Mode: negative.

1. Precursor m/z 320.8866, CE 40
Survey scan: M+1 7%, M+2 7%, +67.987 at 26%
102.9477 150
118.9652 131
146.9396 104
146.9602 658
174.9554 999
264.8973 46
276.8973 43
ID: Reads as inorganic or metal-containing ion. Retention time: 0.5 min.

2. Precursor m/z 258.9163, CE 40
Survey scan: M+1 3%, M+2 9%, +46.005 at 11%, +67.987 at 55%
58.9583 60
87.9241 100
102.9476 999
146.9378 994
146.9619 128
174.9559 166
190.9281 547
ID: Reads as inorganic or metal-containing ion. Retention time: 0.5 min.

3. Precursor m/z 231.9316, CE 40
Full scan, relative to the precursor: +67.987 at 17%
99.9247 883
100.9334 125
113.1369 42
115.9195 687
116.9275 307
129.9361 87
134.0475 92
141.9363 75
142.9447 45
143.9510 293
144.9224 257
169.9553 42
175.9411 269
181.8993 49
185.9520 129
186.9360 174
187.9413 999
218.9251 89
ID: Reads as inorganic or metal-containing ion. Retention time: 0.5 min.

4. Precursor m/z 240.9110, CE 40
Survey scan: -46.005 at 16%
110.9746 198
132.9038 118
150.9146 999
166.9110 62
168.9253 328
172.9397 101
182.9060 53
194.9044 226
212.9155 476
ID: Reads as inorganic or metal-containing ion. Retention time: 0.5 min.

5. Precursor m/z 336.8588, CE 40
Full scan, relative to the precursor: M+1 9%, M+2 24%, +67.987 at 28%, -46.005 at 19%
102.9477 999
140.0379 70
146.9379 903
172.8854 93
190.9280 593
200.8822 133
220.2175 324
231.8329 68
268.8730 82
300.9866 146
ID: Reads as inorganic or metal-containing ion. Retention time: 0.5 min.

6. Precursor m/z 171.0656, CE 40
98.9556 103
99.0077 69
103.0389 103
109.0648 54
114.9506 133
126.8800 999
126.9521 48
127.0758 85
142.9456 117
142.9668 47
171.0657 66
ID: Ion formula probably C8H11O4-. Another ion of the same compound would help confirm this. Some main peaks are unassigned, so the spectrum may be mixed. The spectrum may be mixed. Retention time: 0.5 min.

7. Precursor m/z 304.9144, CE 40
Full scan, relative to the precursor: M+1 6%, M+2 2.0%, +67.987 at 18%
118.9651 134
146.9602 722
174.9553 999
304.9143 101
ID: Reads as inorganic or metal-containing ion. Retention time: 0.5 min.

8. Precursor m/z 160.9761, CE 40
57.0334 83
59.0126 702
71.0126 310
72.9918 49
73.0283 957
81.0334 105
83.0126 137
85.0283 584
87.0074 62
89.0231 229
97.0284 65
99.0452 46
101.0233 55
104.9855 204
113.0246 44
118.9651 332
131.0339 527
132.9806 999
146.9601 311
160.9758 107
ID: Neutral losses: CO to 132.9806, C2H2O to 118.9651. The spectrum may be mixed. Retention time: 0.6 min.

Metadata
Organism or sample type: Triticum aestivum
Mass spectrometer: Thermo Q Exactive HF-X Orbitrap
Sample metadata: extract: 80% methanol; material: grain; strain: Zhoumai 22; method: negative polarity, C18; sample source: wheat grains; cultivar: ZM22
Dataset: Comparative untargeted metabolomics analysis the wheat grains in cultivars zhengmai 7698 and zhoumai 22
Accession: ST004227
